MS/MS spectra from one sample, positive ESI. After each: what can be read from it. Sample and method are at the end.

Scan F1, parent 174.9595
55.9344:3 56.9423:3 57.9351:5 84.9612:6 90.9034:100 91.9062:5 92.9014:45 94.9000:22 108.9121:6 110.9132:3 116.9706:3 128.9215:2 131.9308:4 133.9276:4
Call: Likely inorganic or metal-containing ion. Retention 12.2 min.

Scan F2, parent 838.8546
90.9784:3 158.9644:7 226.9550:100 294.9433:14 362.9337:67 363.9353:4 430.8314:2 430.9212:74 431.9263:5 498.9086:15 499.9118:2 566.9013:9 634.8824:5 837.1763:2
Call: Probably not a sample metabolite as such: salt cluster ion, C12H8O20F6Na11+. Retention 12.1 min.

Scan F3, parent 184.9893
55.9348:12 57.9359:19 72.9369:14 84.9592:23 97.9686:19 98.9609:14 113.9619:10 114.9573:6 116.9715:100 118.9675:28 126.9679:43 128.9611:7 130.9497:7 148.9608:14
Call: Likely inorganic or metal-containing ion. Retention 12.2 min.

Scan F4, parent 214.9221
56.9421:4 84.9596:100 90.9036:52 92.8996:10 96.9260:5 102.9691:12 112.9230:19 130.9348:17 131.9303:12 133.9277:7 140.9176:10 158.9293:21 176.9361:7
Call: Likely inorganic or metal-containing ion. Retention 12.3 min.

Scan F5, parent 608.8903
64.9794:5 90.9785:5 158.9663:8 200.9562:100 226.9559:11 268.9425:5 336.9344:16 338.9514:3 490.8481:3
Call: Likely inorganic or metal-containing ion. Retention 12.1 min.

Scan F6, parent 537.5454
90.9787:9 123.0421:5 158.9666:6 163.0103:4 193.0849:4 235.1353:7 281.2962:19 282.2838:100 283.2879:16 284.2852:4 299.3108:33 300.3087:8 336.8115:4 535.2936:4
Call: Assigned ions: 281.2962 C18H37N2+, 123.0421 C7H7O2+. Ion formula C34H69N2O2+; adduct and structure open. Some main peaks are unassigned, so the spectrum may be mixed. Retention 11.4 min.

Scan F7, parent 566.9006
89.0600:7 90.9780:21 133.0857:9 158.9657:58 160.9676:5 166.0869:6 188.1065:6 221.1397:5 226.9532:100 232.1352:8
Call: Likely inorganic or metal-containing ion. Retention 12.2 min.

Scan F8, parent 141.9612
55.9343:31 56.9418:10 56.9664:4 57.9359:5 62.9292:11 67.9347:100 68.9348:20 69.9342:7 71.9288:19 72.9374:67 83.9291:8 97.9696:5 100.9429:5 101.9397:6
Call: Likely inorganic or metal-containing ion. Retention 12.3 min.

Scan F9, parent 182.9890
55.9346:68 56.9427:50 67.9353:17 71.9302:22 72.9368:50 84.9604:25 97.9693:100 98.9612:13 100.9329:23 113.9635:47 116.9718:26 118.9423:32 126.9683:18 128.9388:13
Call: Likely inorganic or metal-containing ion. Retention 12.3 min.

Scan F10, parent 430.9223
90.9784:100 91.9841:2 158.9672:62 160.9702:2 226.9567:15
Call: Likely inorganic or metal-containing ion. Retention 12.1 min.

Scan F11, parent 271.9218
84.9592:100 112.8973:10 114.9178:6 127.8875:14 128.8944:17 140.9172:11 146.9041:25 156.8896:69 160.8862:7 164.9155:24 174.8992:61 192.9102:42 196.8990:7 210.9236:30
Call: Likely inorganic or metal-containing ion. Retention 12.3 min.

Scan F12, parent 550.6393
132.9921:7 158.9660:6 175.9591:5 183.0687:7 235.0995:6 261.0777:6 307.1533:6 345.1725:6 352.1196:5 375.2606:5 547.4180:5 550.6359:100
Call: Likely inorganic or metal-containing ion. A better scan would help confirm this. Retention 12.0 min.

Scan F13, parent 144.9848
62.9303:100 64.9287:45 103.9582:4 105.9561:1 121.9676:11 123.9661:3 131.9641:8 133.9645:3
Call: Likely inorganic or metal-containing ion. Retention 12.1 min.

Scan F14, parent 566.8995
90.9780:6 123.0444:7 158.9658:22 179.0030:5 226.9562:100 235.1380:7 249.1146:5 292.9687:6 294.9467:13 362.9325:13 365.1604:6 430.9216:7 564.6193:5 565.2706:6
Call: Likely inorganic or metal-containing ion. A better scan would help confirm this. Retention 11.6 min.

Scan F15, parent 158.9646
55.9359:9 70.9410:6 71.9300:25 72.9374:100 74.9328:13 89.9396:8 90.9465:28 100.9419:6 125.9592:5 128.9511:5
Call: Likely inorganic or metal-containing ion. Retention 12.4 min.

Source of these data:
Organism: Homo sapiens
Mass spectrometer: maXis
Preparation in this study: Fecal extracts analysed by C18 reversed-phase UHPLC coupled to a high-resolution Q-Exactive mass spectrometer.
Clinical group: ulcerative colitis
Material: feces
Project: IBD Severity Part 2 Human Samples
